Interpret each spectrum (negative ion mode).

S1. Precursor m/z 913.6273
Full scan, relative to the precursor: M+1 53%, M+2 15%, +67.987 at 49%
other peaks [up to 20%] at m/z 103.8525 / 110.9450 / 110.9493 / 130.1662 / 168.0436 / 326.0226 / 328.7311 / 407.6780 / 497.0878 / 566.4649 / 615.9156 / 835.1662.
main peaks [over 20%] at m/z 112.9855 [C2H2NaO4-] / 785.6194.
Ion formula probably C47H91N2NaO11P-. Another ion of the same compound would help confirm this. Estimated probability 0.80. It comes off at 772 s. Energy setting: 30.

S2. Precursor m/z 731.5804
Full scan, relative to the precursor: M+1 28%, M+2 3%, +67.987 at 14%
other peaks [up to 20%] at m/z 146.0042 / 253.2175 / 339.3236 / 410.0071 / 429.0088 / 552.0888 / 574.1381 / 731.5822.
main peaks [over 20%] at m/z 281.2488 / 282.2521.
Probably PE O-36:1, C41H82NO7P, as [M-H]-. What was isolated is the M+1 isotope of that ion. Estimated probability 0.87. It comes off at 774 s. Energy setting: 30.

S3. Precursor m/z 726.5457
other peaks [up to 20%] at m/z 89.0240 [C3H5O3-] / 265.2171 [C17H29O2-] / 337.3474 [C23H45O-] / 426.3941 [C26H52NO3-] / 438.3948 [C27H52NO3-] / 446.3051 [C23H45NO5P-] / 464.3132 [C23H47NO6P-].
main peaks [over 20%] at m/z 279.2330 [C18H31O2-] / 383.3535 [C24H47O3-] / 680.6204.
Composition C41H77NO7P-; not identified further. Class: Glycerophospholipids. Estimated probability 0.93. The spectrum may be mixed. It comes off at 774 s. Energy setting: 30.

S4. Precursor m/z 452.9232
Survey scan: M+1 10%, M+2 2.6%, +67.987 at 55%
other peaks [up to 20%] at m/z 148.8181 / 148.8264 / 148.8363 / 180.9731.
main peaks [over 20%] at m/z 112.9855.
Reads as inorganic or metal-containing ion. Estimated probability 0.80. It comes off at 777 s. Energy setting: 30.

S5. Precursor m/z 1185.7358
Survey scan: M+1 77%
other peaks [up to 20%] at m/z 78.9588 [O3P-] / 81.9460 / 112.9853 / 187.9609 / 415.2262 / 454.4207 / 499.7358 / 500.1883 / 787.7622 / 787.8403 / 1008.3408.
main peaks [over 20%] at m/z 152.9958 [C3H6O5P-] / 279.2336 [C18H31O2-] / 433.2363.
Likely formula C63H112O16P2 ([M-H]-, ion C63H111O16P2-). Estimated probability 0.71. It comes off at 771 s. Energy setting: 30.
Ranked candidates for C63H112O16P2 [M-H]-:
  CCCCCC=CCC=CCCCCCCCC(=O)OCC(O)COP(=O)(O)OCC(O)COP(=O)(O)OCC(COC(=O)CCCCCCCC=CCC=CCCCCC)OC(=O)CCCCCCCC=CCC=CCCCCC: 0.30
  1,2,2'-trilinoleoyl-,1'-monolysocardiolipin, CCCCCC=CCC=CCCCCCCCC(=O)OCC(COP(=O)(O)OCC(O)COP(=O)(O)OCC(CO)OC(=O)CCCCCCCC=CCC=CCCCCC)OC(=O)CCCCCCCC=CCC=CCCCCC: 0.15
  other: 0.55

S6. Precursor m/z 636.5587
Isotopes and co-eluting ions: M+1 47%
main peaks [over 20%] at m/z 107.0141 / 124.0704 / 237.7523 / 337.3485 [C23H45O-] / 338.3425 [C22H44NO-] / 366.3765 [C24H48NO-] / 379.4099 / 400.8887 / 406.1642 / 460.2681 / 560.5405 [C37H70NO2- loss of C2H4O3] / 566.4263 / 588.5701 / 590.5527 [C38H72NO3- loss of CH2O2].
Ion formula probably C39H74NO5-. Estimated probability 0.79. It comes off at 773 s. Energy setting: 30.

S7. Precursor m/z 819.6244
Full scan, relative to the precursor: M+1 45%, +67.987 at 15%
other peaks [up to 20%] at m/z 78.9587 [O3P-] / 225.0618 / 269.2487 [C17H33O2-] / 270.2522 / 279.2332 [C18H31O2-] / 280.2363 / 281.2484 [C18H33O2-] / 282.2527.
main peaks [over 20%] at m/z 168.0431 [C4H11NO4P-] / 759.6020 [C42H84N2O7P- loss of C2H4O2].
Tentatively the lipid SM 38:1;O3 (C43H87N2O7P, [M+HCOO]-). Estimated probability 0.60. It comes off at 767 s. Energy setting: 30.

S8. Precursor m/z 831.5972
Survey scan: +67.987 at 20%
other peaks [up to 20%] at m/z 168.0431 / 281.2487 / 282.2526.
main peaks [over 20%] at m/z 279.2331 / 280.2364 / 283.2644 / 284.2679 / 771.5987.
Lipid PC 36:2 (C44H84NO8P, [M+HCOO]-); chains and positions are not fixed. What was isolated is the M+1 isotope of that ion. Estimated probability 0.93. It comes off at 776 s. Energy setting: 30.

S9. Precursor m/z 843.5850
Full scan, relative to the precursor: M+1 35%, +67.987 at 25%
other peaks [up to 20%] at m/z 75.8889 / 88.0597 / 104.1080 [C5H14NO-] / 137.0285 / 153.0349 / 280.2362 / 338.2435 / 392.1234 / 406.7183 / 406.7502 / 605.8782.
main peaks [over 20%] at m/z 112.9854 [C2H2NaO4-] / 279.2329 [C18H31O2-] / 715.5793.
Ion formula probably C43H85N2NaO10P-. Another ion of the same compound would help confirm this. Estimated probability 0.80. It comes off at 766 s. Energy setting: 30.

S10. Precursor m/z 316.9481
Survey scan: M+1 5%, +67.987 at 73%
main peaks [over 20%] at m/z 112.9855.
Reads as inorganic or metal-containing ion. Estimated probability 0.65. It comes off at 774 s. Energy setting: 30.

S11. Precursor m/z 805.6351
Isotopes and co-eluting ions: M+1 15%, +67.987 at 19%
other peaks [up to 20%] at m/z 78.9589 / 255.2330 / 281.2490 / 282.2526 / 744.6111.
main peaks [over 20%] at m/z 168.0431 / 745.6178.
Ion formula probably C44H88N2O8P-. What was isolated is the M+2 isotope of that ion. It comes off at 778 s. Energy setting: 30.

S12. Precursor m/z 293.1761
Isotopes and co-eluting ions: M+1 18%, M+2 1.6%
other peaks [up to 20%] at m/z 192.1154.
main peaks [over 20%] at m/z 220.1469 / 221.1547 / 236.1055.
Tentative formulas, best first: C17H25O4-, score 0.88. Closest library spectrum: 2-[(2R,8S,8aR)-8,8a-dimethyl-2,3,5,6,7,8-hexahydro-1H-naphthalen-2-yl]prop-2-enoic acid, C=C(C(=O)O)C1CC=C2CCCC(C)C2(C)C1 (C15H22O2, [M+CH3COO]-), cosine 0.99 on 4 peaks; too weak to name it. It comes off at 769 s. Energy setting: 30.

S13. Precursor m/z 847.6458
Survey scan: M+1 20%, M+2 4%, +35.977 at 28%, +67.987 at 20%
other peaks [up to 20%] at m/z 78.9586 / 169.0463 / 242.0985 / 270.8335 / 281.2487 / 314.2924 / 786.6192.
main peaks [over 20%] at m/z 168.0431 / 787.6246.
Tentatively the lipid SM 40:2;O3 (C45H89N2O7P, [M+HCOO]-). What was isolated is the M+2 isotope of that ion. Estimated probability 0.56. It comes off at 772 s. Energy setting: 30.

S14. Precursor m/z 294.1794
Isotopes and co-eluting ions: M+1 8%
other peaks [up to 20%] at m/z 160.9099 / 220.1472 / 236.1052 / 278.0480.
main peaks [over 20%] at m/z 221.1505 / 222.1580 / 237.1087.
Composition C17H25O4-; not identified further. What was isolated is the M+1 isotope of that ion. It comes off at 775 s. Energy setting: 30.

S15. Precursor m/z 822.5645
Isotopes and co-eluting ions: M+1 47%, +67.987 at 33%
other peaks [up to 20%] at m/z 283.2643 [C18H35O2-] / 492.3449 / 754.5747 / 762.6208.
main peaks [over 20%] at m/z 279.2330 [C18H31O2-] / 281.2489 [C18H33O2-].
Tentatively the lipid PE O-38:3 (C43H82NO7P, [M-H+HCOONa]-). Another ion of the same compound would help confirm this. Estimated probability 0.64. It comes off at 778 s. Energy setting: 30.

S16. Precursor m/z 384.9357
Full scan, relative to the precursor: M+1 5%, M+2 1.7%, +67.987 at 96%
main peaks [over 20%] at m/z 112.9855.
Reads as inorganic or metal-containing ion. Estimated probability 0.65. It comes off at 778 s. Energy setting: 30.

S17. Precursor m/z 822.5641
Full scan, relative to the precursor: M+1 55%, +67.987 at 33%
other peaks [up to 20%] at m/z 283.2644 [C18H35O2-] / 492.3459 / 754.5740 / 762.6238.
main peaks [over 20%] at m/z 279.2330 [C18H31O2-] / 281.2487 [C18H33O2-].
Tentatively the lipid PE O-38:3 (C43H82NO7P, [M-H+HCOONa]-). Another ion of the same compound would help confirm this. Estimated probability 0.63. It comes off at 771 s. Energy setting: 30.

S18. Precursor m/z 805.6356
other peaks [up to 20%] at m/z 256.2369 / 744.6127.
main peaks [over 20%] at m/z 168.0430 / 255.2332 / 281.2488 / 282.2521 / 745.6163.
Probably SM 38:1;O2, C43H87N2O6P, as [M+HCOO]-. What was isolated is the M+2 isotope of that ion. Estimated probability 0.78. The spectrum may be mixed. It comes off at 764 s. Energy setting: 30.

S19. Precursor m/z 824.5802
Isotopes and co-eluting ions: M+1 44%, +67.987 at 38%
other peaks [up to 20%] at m/z 280.2361 / 281.2495 [C18H33O2-] / 494.3607 [C25H53NO6P-] / 756.5903.
main peaks [over 20%] at m/z 279.2330 [C18H31O2-].
Probably PE O-38:2, C43H84NO7P, as [M-H+HCOONa]-. Another ion of the same compound would help confirm this. Estimated probability 0.77. It comes off at 771 s. Energy setting: 30.

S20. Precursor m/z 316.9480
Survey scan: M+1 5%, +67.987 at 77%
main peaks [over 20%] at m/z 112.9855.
Reads as inorganic or metal-containing ion. Estimated probability 0.65. It comes off at 768 s. Energy setting: 30.

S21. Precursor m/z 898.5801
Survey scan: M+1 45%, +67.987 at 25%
other peaks [up to 20%] at m/z 154.8255 / 266.1423 / 400.2683 / 407.0526 / 508.9131 / 765.5126.
main peaks [over 20%] at m/z 112.9855 [C2H2NaO4-].
Ion formula probably C46H86NNaO12P-. Another ion of the same compound would help confirm this. Estimated probability 0.76. It comes off at 767 s. Energy setting: 30.

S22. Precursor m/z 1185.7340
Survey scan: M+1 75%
other peaks [up to 20%] at m/z 78.9587 [O3P-] / 90.9060 / 128.0308 / 153.8961 / 179.8721 / 390.0370 / 406.6546 / 433.2368 / 574.0145 / 695.4710 / 946.8506.
main peaks [over 20%] at m/z 152.9958 [C3H6O5P-] / 279.2332 [C18H31O2-] / 415.2262.
Likely formula C63H112O16P2 ([M-H]-, ion C63H111O16P2-). Class: Glycerophospholipids. Estimated probability 0.73. It comes off at 763 s. Energy setting: 30.
Ranked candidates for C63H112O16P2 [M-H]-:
  CCCCCC=CCC=CCCCCCCCC(=O)OCC(O)COP(=O)(O)OCC(O)COP(=O)(O)OCC(COC(=O)CCCCCCCC=CCC=CCCCCC)OC(=O)CCCCCCCC=CCC=CCCCCC: 0.43
  1,2,2'-trilinoleoyl-,1'-monolysocardiolipin, CCCCCC=CCC=CCCCCCCCC(=O)OCC(COP(=O)(O)OCC(O)COP(=O)(O)OCC(CO)OC(=O)CCCCCCCC=CCC=CCCCCC)OC(=O)CCCCCCCC=CCC=CCCCCC: 0.15
  other: 0.42

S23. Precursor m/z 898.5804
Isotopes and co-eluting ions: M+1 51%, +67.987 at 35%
other peaks [up to 20%] at m/z 150.1414 / 207.9489 / 230.9413 / 279.2328 [C18H31O2-] / 323.6997 / 335.8313 / 375.8214 / 419.0172 / 425.7360 / 618.3451 / 839.8109 / 863.8157.
main peaks [over 20%] at m/z 112.9855 [C2H2NaO4-].
Ion formula probably C46H86NNaO12P-. Another ion of the same compound would help confirm this. Estimated probability 0.63. It comes off at 774 s. Energy setting: 30.

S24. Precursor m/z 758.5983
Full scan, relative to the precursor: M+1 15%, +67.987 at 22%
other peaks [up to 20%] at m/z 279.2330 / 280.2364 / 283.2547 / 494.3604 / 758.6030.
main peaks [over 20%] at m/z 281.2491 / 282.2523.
Probably PE O-38:2, C43H84NO7P, as [M-H]-. What was isolated is the M+2 isotope of that ion. Estimated probability 0.82. It comes off at 778 s. Energy setting: 30.

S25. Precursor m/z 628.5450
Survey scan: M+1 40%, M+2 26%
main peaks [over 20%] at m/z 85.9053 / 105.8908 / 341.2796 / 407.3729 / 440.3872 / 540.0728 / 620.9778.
Reads as inorganic or metal-containing ion. A better scan would help confirm this. Estimated probability 0.78. It comes off at 773 s. Energy setting: 30.

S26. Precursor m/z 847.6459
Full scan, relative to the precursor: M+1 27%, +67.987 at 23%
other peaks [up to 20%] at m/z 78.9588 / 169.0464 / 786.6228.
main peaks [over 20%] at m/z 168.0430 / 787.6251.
Tentatively the lipid SM 40:2;O3 (C45H89N2O7P, [M+HCOO]-). What was isolated is the M+2 isotope of that ion. Estimated probability 0.69. It comes off at 765 s. Energy setting: 30.

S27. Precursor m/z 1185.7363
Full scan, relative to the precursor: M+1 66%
other peaks [up to 20%] at m/z 78.9589 [O3P-] / 112.9859 / 149.1257 / 194.2496 / 319.1687 / 647.0442 / 648.4120 / 830.5558 / 992.3314.
main peaks [over 20%] at m/z 152.9957 [C3H6O5P-] / 279.2330 [C18H31O2-] / 415.2267 / 433.2385.
Likely formula C63H112O16P2 ([M-H]-, ion C63H111O16P2-). Estimated probability 0.72. It comes off at 778 s. Energy setting: 30.
Ranked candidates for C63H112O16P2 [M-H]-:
  CCCCCC=CCC=CCCCCCCCC(=O)OCC(O)COP(=O)(O)OCC(O)COP(=O)(O)OCC(COC(=O)CCCCCCCC=CCC=CCCCCC)OC(=O)CCCCCCCC=CCC=CCCCCC: 0.30
  1,2,2'-trilinoleoyl-,1'-monolysocardiolipin, CCCCCC=CCC=CCCCCCCCC(=O)OCC(COP(=O)(O)OCC(O)COP(=O)(O)OCC(CO)OC(=O)CCCCCCCC=CCC=CCCCCC)OC(=O)CCCCCCCC=CCC=CCCCCC: 0.15
  other: 0.55

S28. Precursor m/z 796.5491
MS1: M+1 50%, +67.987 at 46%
other peaks [up to 20%] at m/z 140.0114 / 255.2330 [C16H31O2-] / 277.2165 / 337.3114 [C22H41O2-] / 464.3130 / 466.3288 [C23H49NO6P-] / 728.5612 / 744.6113.
main peaks [over 20%] at m/z 279.2328 [C18H31O2-] / 281.2487 [C18H33O2-].
Tentatively the lipid PE O-36:2 (C41H80NO7P, [M-H+HCOONa]-). Another ion of the same compound would help confirm this. Estimated probability 0.65. It comes off at 766 s. Energy setting: 30.

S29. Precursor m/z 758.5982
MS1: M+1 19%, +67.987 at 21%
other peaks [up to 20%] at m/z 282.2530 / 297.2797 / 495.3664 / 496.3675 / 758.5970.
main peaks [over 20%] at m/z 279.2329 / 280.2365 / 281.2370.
Ion formula probably C43H83NO7P-. Class: Glycerophospholipids. What was isolated is the M+2 isotope of that ion. Estimated probability 0.88. It comes off at 771 s. Energy setting: 30.

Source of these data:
Source: Helicoverpa armigera
Acquired on: Thermo Fusion Tribrid Orbitrap
Sample: treatment: artificial diet with rCanPI-7 protease inhibitor; material: whole larvae; time: late response (48 h); method: negative mode; medium: artificial diet; chromatography: Reversed phase; ACQUITY UPLC HSS T3 (100 x 2.1mm,1.8um)
Title: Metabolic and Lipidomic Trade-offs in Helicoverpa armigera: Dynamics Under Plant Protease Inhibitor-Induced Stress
